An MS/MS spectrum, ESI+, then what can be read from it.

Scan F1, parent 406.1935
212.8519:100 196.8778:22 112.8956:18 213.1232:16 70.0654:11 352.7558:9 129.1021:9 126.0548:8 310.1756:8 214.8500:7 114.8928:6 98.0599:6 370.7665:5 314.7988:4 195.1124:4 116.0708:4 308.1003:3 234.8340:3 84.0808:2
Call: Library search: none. Formula: undetermined. Small ions: 129.1021 C6H13N2O+, 126.0548 C6H8NO2+, 98.0599 C5H8NO+, 70.0654 C4H8N+. Retention 0.3 min.

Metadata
Source: Homo sapiens
Instrument: Q Exactive
Preparation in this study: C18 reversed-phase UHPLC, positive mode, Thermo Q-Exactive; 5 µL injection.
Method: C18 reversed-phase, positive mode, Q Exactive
Time: 12:00
Title: SEED - - part 1 Jan 2018
